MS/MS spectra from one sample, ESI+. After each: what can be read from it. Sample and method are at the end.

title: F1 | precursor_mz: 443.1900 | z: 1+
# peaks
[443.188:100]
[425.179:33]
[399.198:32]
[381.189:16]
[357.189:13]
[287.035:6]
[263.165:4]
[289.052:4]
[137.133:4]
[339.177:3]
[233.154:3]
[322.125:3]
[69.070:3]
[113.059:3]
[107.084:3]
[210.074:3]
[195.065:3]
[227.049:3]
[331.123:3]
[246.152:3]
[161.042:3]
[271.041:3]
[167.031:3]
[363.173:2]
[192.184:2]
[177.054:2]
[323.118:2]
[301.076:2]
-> Precursor loses H2O to 425.179, CO2 to 399.198, C3H2O3 to 357.189. Low-mass fragments fit 137.133 C10H17+, 69.070 C5H9+. Formula candidates: C19H32NaO10+ (score 0.43, explains 93%). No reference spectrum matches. Observed at 89 s.

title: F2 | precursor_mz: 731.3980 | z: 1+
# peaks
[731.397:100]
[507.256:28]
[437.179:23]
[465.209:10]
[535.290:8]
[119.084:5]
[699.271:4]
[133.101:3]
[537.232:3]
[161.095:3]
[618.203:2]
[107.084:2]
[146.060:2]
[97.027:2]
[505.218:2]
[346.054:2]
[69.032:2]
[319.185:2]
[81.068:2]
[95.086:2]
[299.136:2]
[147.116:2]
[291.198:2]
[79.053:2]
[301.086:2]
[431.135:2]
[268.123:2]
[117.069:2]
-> Low-mass fragments fit 147.116 C11H15+, 133.101 C10H13+, 117.069 C9H9+, 95.086 C7H11+. No formula scored well. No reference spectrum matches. Observed at 149 s.

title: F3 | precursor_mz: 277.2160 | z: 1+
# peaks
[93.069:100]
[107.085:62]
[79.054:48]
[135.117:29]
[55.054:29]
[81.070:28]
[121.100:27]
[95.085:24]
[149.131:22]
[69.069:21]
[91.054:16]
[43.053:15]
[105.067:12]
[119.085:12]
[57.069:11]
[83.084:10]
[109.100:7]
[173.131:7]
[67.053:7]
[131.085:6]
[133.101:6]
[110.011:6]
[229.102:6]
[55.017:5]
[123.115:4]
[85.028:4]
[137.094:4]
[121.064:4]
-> A weak lead: FA 18:3;O, C18H30O3, [M+H-H2O]+. (p = 0.70). Observed at 158 s.
Peaks:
- 173.131: C13H17+
- 149.131: C11H17+
- 135.117: C10H15+
- 133.101: C10H13+
- 131.085: C10H11+
- 121.100: C9H13+
- 119.085: C9H11+
- 109.100: C8H13+
- 107.085: C8H11+
- 95.085: C7H11+
- 93.069: C7H9+
- 91.054: C7H7+
- 85.028: C4H5O2+
- 83.084: C6H11+
- 81.070: C6H9+
- 79.054: C6H7+
- 69.069: C5H9+
- 57.069: C4H9+
- 55.054: C4H7+
- 55.017: C3H3O+
- 43.053: C3H7+

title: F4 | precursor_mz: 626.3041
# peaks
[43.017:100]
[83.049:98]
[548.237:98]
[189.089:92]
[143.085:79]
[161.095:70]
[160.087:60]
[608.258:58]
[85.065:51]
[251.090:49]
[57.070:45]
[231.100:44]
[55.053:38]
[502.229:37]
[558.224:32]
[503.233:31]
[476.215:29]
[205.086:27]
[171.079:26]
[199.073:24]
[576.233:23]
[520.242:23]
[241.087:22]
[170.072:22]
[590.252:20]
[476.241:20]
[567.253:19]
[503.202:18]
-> Low-mass fragments fit 143.085 C11H11+, 57.070 C4H9+, 55.053 C4H7+, 43.017 C2H3O+. No formula scored well. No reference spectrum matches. Observed at 194 s.

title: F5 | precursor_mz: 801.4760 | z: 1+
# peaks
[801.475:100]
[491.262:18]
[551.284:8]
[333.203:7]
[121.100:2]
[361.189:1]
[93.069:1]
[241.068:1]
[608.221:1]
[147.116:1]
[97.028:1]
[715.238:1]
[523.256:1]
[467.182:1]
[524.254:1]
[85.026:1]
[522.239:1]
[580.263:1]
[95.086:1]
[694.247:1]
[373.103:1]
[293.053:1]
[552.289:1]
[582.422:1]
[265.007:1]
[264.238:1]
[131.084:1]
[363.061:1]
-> Low-mass fragments fit 147.116 C11H15+, 93.069 C7H9+. No formula scored well. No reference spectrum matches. Observed at 218 s.

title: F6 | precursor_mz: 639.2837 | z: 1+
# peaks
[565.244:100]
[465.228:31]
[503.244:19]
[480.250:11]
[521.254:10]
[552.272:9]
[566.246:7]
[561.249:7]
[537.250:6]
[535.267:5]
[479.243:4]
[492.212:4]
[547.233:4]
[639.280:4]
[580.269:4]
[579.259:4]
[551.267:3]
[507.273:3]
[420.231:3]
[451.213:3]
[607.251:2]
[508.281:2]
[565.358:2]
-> Ion formula probably C36H39N4O7+. (p = 0.61). Observed at 228 s.
Peaks:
- 639.280: precursor
- 565.244: C33H33N4O5+
- 561.249: C34H33N4O4+
- 547.233: C33H31N4O4+
- 537.250: C32H33N4O4+

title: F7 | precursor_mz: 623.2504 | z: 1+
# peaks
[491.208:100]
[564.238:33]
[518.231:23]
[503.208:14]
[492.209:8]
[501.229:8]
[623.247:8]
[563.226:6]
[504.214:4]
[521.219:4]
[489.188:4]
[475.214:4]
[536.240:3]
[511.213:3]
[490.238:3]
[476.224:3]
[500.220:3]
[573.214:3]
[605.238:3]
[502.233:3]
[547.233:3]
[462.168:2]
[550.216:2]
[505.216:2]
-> Precursor loses C5H8O4 to 491.208. Formula candidates: C35H35N4O7+ (score 0.15, explains 100%). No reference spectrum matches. Observed at 250 s.

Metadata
Source: Thapsia garganica
Preparation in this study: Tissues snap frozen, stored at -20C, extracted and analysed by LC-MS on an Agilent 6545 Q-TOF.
Data set: Thapsia Chemical Defense
